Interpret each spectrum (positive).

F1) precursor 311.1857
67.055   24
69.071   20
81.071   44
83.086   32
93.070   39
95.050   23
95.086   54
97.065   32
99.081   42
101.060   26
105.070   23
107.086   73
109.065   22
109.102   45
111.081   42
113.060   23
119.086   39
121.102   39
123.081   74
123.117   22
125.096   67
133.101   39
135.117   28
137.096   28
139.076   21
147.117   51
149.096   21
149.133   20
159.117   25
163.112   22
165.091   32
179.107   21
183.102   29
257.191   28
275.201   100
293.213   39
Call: Best ion formula, uncertain: C17H27O5+. Retention time: 804 s.
Peak assignments: 67.055 = C5H7+ | 69.071 = C5H9+ | 81.071 = C6H9+ | 83.086 = C6H11+ | 93.070 = C7H9+ | 95.050 = C6H7O+ | 95.086 = C7H11+ | 97.065 = C6H9O+ | 99.081 = C6H11O+ | 101.060 = C5H9O2+ | 105.070 = C8H9+ | 107.086 = C8H11+ | 109.065 = C7H9O+ | 109.102 = C8H13+ | 111.081 = C7H11O+ | 113.060 = C6H9O2+ | 119.086 = C9H11+ | 121.102 = C9H13+ | 123.081 = C8H11O+ | 123.117 = C9H15+ | 125.096 = C8H13O+ | 133.101 = C10H13+ | 135.117 = C10H15+ | 137.096 = C9H13O+ | 139.076 = C8H11O2+ | 147.117 = C11H15+ | 149.096 = C10H13O+ | 149.133 = C11H17+ | 159.117 = C12H15+ | 163.112 = C11H15O+ | 165.091 = C10H13O2+ | 179.107 = C11H15O2+ | 183.102 = C10H15O3+

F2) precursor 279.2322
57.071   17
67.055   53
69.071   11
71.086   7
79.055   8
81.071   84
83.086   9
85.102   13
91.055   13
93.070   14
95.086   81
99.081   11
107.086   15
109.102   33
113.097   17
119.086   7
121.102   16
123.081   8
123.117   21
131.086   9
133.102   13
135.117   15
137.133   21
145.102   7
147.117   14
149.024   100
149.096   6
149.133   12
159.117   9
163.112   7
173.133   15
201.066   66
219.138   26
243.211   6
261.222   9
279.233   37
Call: Composition C18H31O2+; not identified further. Class: Fatty Acyls. Retention time: 804 s.
Peak assignments: 57.071 = C4H9+ | 67.055 = C5H7+ | 69.071 = C5H9+ | 71.086 = C5H11+ | 79.055 = C6H7+ | 81.071 = C6H9+ | 83.086 = C6H11+ | 85.102 = C6H13+ | 91.055 = C7H7+ | 93.070 = C7H9+ | 95.086 = C7H11+ | 99.081 = C6H11O+ | 107.086 = C8H11+ | 109.102 = C8H13+ | 113.097 = C7H13O+ | 119.086 = C9H11+ | 121.102 = C9H13+ | 123.081 = C8H11O+ | 123.117 = C9H15+ | 131.086 = C10H11+ | 133.102 = C10H13+ | 135.117 = C10H15+ | 137.133 = C10H17+ | 145.102 = C11H13+ | 147.117 = C11H15+ | 149.096 = C10H13O+ | 149.133 = C11H17+ | 163.112 = C11H15O+ | 243.211 = C18H27+ (2 H2O lost) | 261.222 = C18H29O+ (H2O lost) | 279.233 = C18H31O2+ (precursor)

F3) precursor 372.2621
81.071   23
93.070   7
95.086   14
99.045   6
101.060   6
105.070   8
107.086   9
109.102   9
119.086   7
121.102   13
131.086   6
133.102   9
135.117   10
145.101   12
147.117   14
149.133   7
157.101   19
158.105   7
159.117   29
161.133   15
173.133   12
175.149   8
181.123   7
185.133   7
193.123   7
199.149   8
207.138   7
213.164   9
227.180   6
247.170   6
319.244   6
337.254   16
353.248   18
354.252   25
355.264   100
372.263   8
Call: Best ion formula, uncertain: C24H35O3+. What was isolated is the M+1 isotope of that ion. Retention time: 798 s.

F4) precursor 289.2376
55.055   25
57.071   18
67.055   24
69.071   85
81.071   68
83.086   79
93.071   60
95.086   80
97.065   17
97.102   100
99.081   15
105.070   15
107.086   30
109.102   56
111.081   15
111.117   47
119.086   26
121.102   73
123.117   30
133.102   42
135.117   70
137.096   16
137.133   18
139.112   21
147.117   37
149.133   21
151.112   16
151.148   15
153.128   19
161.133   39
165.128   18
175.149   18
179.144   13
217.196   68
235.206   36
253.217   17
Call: Likely formula C16H32O4 ([M+H]+, ion C16H33O4+). Class: Fatty Acyls. Retention time: 798 s.
Peak assignments: 55.055 = C4H7+ | 57.071 = C4H9+ | 67.055 = C5H7+ | 69.071 = C5H9+ | 81.071 = C6H9+ | 83.086 = C6H11+ | 93.071 = C7H9+ | 95.086 = C7H11+ | 97.065 = C6H9O+ | 97.102 = C7H13+ | 99.081 = C6H11O+ | 105.070 = C8H9+ | 107.086 = C8H11+ | 109.102 = C8H13+ | 111.081 = C7H11O+ | 111.117 = C8H15+ | 119.086 = C9H11+ | 121.102 = C9H13+ | 123.117 = C9H15+ | 133.102 = C10H13+ | 135.117 = C10H15+ | 137.096 = C9H13O+ | 137.133 = C10H17+ | 139.112 = C9H15O+ | 147.117 = C11H15+ | 149.133 = C11H17+ | 151.112 = C10H15O+ | 151.148 = C11H19+ | 153.128 = C10H17O+ | 175.149 = C13H19+ | 217.196 = C16H25+ (H8O4 lost) | 235.206 = C16H27O+ (3 H2O lost) | 253.217 = C16H29O2+ (2 H2O lost)
Possible structures for C16H32O4 [M+H]+ (probability): 10,16-dihydroxyhexadecanoic acid, O=C(O)CCCCCCCCC(O)CCCCCCO: 13% | 9,16-dihydroxy-palmitic acid, O=C(O)CCCCCCCC(O)CCCCCCCO: 5% | 11,16-dihydroxyhexadecanoic acid, O=C(O)CCCCCCCCCC(O)CCCCCO: 3% | other: 79%

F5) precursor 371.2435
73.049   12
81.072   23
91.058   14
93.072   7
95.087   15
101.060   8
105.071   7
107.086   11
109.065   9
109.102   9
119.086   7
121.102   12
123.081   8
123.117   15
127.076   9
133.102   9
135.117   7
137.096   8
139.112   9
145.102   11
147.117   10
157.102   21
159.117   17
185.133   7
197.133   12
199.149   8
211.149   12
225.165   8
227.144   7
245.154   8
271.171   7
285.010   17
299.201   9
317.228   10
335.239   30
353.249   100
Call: Composition C20H35O6+; not identified further. Another ion of the same compound would help confirm this. Much of the strong signal is not assigned to this ion. Retention time: 805 s.

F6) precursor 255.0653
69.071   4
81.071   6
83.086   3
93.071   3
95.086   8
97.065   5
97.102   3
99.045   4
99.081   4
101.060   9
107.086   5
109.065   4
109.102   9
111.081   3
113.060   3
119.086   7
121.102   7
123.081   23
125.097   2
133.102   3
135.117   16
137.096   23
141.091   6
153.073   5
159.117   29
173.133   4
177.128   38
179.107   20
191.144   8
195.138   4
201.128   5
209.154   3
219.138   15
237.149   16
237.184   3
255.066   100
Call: Best ion formula, uncertain: C15H11O4+. Another ion of the same compound would help confirm this. Much of the strong signal is not assigned to this ion. Retention time: 802 s.

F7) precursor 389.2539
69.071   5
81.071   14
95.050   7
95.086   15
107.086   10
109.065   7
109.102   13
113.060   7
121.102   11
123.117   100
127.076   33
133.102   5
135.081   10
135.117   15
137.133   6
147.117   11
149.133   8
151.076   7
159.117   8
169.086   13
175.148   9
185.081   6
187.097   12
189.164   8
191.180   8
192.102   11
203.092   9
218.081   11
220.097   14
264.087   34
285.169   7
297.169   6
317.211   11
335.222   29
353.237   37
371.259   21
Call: Best ion formula, uncertain: C20H37O7+. Retention time: 801 s.
Peak assignments: 69.071 = C5H9+ | 81.071 = C6H9+ | 95.050 = C6H7O+ | 95.086 = C7H11+ | 107.086 = C8H11+ | 109.065 = C7H9O+ | 109.102 = C8H13+ | 113.060 = C6H9O2+ | 121.102 = C9H13+ | 123.117 = C9H15+ | 127.076 = C7H11O2+ | 133.102 = C10H13+ | 135.081 = C9H11O+ | 135.117 = C10H15+ | 137.133 = C10H17+ | 147.117 = C11H15+ | 149.133 = C11H17+ | 151.076 = C9H11O2+ | 159.117 = C12H15+ | 169.086 = C9H13O3+ | 175.148 = C13H19+ | 185.081 = C9H13O4+ | 187.097 = C9H15O4+ | 189.164 = C14H21+ | 191.180 = C14H23+ | 203.092 = C9H15O5+ | 317.211 = C20H29O3+ (H8O4 lost) | 335.222 = C20H31O4+ (3 H2O lost)

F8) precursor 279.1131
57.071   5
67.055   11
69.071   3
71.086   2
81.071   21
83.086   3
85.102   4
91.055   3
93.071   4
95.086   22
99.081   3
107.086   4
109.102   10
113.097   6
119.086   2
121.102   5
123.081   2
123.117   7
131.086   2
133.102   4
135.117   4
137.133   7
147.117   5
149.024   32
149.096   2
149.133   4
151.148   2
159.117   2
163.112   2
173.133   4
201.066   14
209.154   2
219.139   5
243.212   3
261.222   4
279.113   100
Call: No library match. No confident formula. Neutral losses: C6H6 to 201.066. Fragments with one fitting formula: 173.133 C13H17+, 159.117 C12H15+, 151.148 C11H19+, 149.133 C11H17+, 147.117 C11H15+, 137.133 C10H17+, 135.117 C10H15+, 133.102 C10H13+, 131.086 C10H11+, 123.117 C9H15+, 121.102 C9H13+, 119.086 C9H11+, 113.097 C7H13O+, 109.102 C8H13+, 107.086 C8H11+, 99.081 C6H11O+, 95.086 C7H11+, 93.071 C7H9+, 91.055 C7H7+, 85.102 C6H13+, 83.086 C6H11+, 81.071 C6H9+, 71.086 C5H11+, 69.071 C5H9+, 67.055 C5H7+, 57.071 C4H9+. Retention time: 805 s.

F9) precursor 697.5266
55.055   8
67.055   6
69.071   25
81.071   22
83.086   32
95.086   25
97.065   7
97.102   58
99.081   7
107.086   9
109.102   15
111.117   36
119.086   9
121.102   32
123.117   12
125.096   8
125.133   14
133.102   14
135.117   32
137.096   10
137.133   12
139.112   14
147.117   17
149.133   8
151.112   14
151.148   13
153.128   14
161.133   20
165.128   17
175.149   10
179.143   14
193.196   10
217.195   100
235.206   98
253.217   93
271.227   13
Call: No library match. Candidate ion formulas, none certain: C40H73O9+ (score 0.84, explains 100%). If right, neutral C40H72O9, [M+H]+. Under C40H73O9+: main product ions: 271.227 C16H31O3+, 253.217 C16H29O2+, 235.206 C16H27O+, 217.195 C16H25+, 193.196 C14H25+, 179.143 C12H19O+, 175.149 C13H19+, 165.128 C11H17O+, 161.133 C12H17+, 153.128 C10H17O+, 151.148 C11H19+, 151.112 C10H15O+, 149.133 C11H17+, 147.117 C11H15+, 139.112 C9H15O+, 137.133 C10H17+, 137.096 C9H13O+, 135.117 C10H15+, 133.102 C10H13+, 125.133 C9H17+, 125.096 C8H13O+, 123.117 C9H15+, 121.102 C9H13+, 119.086 C9H11+, 111.117 C8H15+, 109.102 C8H13+, 107.086 C8H11+, 99.081 C6H11O+, 97.102 C7H13+, 97.065 C6H9O+, 95.086 C7H11+, 83.086 C6H11+, 81.071 C6H9+, 69.071 C5H9+, 67.055 C5H7+, 55.055 C4H7+. Retention time: 800 s.

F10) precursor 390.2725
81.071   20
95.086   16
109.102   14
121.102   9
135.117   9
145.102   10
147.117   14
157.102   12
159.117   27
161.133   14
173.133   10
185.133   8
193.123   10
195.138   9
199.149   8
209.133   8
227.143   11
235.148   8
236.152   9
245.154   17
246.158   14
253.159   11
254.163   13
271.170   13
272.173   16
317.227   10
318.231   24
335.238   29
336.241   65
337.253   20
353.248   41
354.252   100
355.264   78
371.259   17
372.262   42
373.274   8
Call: Composition C24H37O4+; not identified further. What was isolated is the M+1 isotope of that ion. Retention time: 806 s.

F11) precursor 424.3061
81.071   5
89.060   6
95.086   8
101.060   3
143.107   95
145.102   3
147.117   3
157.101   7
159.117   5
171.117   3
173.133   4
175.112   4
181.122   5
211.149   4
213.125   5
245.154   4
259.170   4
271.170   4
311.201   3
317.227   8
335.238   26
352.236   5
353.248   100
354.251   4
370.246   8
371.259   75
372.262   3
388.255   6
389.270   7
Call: Tentatively CC(CCC(=O)O)C1CCC2C3C(=O)C(O)C4CC(O)CCC4(C)C3CCC12C or a related isomer (C24H38O5, [M+NH4]+). Class: Steroids and steroid derivatives. Retention time: 797 s.
Peak assignments: 81.071 = C6H9+ | 95.086 = C7H11+ | 143.107 = C8H15O2+ | 157.101 = C12H13+ | 159.117 = C12H15+ | 181.122 = C11H17O2+ | 335.238 = C24H31O+ (H11NO4 lost) | 353.248 = C24H33O2+ (H9NO3 lost) | 371.259 = C24H35O3+ (2 H2O + NH3 lost) | 389.270 = C24H37O4+ (H2O + NH3 lost)
Possible structures for C24H38O5 [M+NH4]+ (probability): CC(CCC(=O)O)C1CCC2C3C(=O)C(O)C4CC(O)CCC4(C)C3CCC12C: 13% | other: 87%

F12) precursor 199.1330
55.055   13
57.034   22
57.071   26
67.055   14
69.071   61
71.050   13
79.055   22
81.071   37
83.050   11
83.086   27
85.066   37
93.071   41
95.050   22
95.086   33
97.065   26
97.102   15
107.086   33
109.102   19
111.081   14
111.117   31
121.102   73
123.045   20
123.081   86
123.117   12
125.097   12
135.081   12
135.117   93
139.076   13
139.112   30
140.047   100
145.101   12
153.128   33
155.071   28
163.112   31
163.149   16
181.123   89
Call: Likely formula C11H18O3 ([M+H]+, ion C11H19O3+). Retention time: 801 s.
Peak assignments: 55.055 = C4H7+ | 57.034 = C3H5O+ | 57.071 = C4H9+ | 67.055 = C5H7+ | 69.071 = C5H9+ | 71.050 = C4H7O+ | 79.055 = C6H7+ | 81.071 = C6H9+ | 83.050 = C5H7O+ | 83.086 = C6H11+ | 85.066 = C5H9O+ | 93.071 = C7H9+ | 95.050 = C6H7O+ | 95.086 = C7H11+ | 97.065 = C6H9O+ | 97.102 = C7H13+ | 107.086 = C8H11+ (C3H8O3 lost) | 109.102 = C8H13+ (C3H6O3 lost) | 111.081 = C7H11O+ (C4H8O2 lost) | 111.117 = C8H15+ (C3H4O3 lost) | 121.102 = C9H13+ (C2H6O3 lost) | 123.081 = C8H11O+ (C3H8O2 lost) | 123.117 = C9H15+ (C2H4O3 lost) | 125.097 = C8H13O+ (C3H6O2 lost) | 135.081 = C9H11O+ (C2H8O2 lost) | 135.117 = C10H15+ (CH2O2 + H2O lost) | 139.076 = C8H11O2+ (C3H8O lost) | 139.112 = C9H15O+ (C2H4O2 lost) | 145.101 = C11H13+ (3 H2O lost) | 153.128 = C10H17O+ (CH2O2 lost) | 155.071 = C8H11O3+ (C3H8 lost) | 163.112 = C11H15O+ (2 H2O lost) | 181.123 = C11H17O2+ (H2O lost)

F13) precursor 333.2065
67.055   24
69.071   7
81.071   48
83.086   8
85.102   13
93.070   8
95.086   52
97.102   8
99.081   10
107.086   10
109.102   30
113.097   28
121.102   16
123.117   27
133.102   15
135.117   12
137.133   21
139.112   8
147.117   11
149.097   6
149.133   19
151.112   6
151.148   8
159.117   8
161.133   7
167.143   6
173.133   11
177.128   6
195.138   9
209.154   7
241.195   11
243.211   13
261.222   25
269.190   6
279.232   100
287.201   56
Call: Likely formula C20H28O4 ([M+H]+, ion C20H29O4+). Retention time: 808 s.
Peak assignments: 67.055 = C5H7+ | 69.071 = C5H9+ | 81.071 = C6H9+ | 83.086 = C6H11+ | 85.102 = C6H13+ | 93.070 = C7H9+ | 95.086 = C7H11+ | 97.102 = C7H13+ | 99.081 = C6H11O+ | 107.086 = C8H11+ | 109.102 = C8H13+ | 113.097 = C7H13O+ | 121.102 = C9H13+ | 123.117 = C9H15+ | 133.102 = C10H13+ | 135.117 = C10H15+ | 137.133 = C10H17+ | 139.112 = C9H15O+ | 147.117 = C11H15+ | 149.097 = C10H13O+ | 149.133 = C11H17+ | 151.112 = C10H15O+ | 151.148 = C11H19+ | 159.117 = C12H15+ | 161.133 = C12H17+ | 167.143 = C11H19O+ | 173.133 = C13H17+ | 177.128 = C12H17O+ | 195.138 = C12H19O2+ | 209.154 = C13H21O2+ | 241.195 = C18H25+ (C2H4O4 lost) | 243.211 = C18H27+ (C2H2O4 lost) | 261.222 = C18H29O+ (C2O3 lost) | 269.190 = C19H25O+ (CH2O2 + H2O lost) | 287.201 = C19H27O2+ (CH2O2 lost)
Possible structures for C20H28O4 [M+H]+ (probability): Gibberellin A12, C=C1CC23CC1CCC2C1(C)CCCC(C)(C(=O)O)C1C3C(=O)O: 9% | pinusolidic acid, C=C1CCC2C(C)(C(=O)O)CCCC2(C)C1CCC1=CCOC1=O: 3% | other: 88%

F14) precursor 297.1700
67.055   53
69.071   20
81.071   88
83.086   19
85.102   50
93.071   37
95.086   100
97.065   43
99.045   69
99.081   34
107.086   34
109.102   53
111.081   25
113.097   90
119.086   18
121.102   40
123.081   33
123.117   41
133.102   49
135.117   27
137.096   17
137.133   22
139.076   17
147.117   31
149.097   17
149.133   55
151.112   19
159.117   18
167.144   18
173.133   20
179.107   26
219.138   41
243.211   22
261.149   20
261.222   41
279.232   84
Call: Composition C16H25O5+; not identified further. A better scan would help confirm this. Retention time: 803 s.
Peak assignments: 67.055 = C5H7+ | 69.071 = C5H9+ | 81.071 = C6H9+ | 83.086 = C6H11+ | 85.102 = C6H13+ | 93.071 = C7H9+ | 95.086 = C7H11+ | 97.065 = C6H9O+ | 99.045 = C5H7O2+ | 99.081 = C6H11O+ | 107.086 = C8H11+ | 109.102 = C8H13+ | 111.081 = C7H11O+ | 113.097 = C7H13O+ | 119.086 = C9H11+ | 121.102 = C9H13+ | 123.081 = C8H11O+ | 123.117 = C9H15+ | 133.102 = C10H13+ | 135.117 = C10H15+ | 137.096 = C9H13O+ | 137.133 = C10H17+ | 139.076 = C8H11O2+ | 147.117 = C11H15+ | 149.097 = C10H13O+ | 149.133 = C11H17+ | 151.112 = C10H15O+ | 159.117 = C12H15+ | 167.144 = C11H19O+ | 173.133 = C13H17+ | 179.107 = C11H15O2+ | 219.138 = C14H19O2+ (C2H6O3 lost) | 261.149 = C16H21O3+ (2 H2O lost)

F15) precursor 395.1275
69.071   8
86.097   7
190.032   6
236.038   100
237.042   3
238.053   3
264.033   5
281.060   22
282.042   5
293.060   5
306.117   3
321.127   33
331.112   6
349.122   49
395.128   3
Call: Likely formula C18H22N2O6S ([M+H]+, ion C18H23N2O6S+). Class: Carboxylic acids and derivatives. Retention time: 807 s.
Peak assignments: 69.071 = C5H9+ | 86.097 = C5H12N+ | 190.032 = C10H8NOS+ | 236.038 = C11H10NO3S+ | 264.033 = C12H10NO4S+ | 281.060 = C12H13N2O4S+ | 293.060 = C13H13N2O4S+ | 321.127 = C16H21N2O3S+ (C2H2O3 lost) | 331.112 = C17H19N2O3S+ (CH2O2 + H2O lost) | 349.122 = C17H21N2O4S+ (CH2O2 lost) | 395.128 = C18H23N2O6S+ (precursor)

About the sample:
Organism or sample type: Mus musculus
Instrument: Q-Exactive
Study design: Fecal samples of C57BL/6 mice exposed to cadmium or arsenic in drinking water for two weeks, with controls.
Run details: time: 2 weeks exposure; method: nanoLC Q-Exactive positive DDA; medium: drinking water; strain: C57BL/6; material: feces
Title: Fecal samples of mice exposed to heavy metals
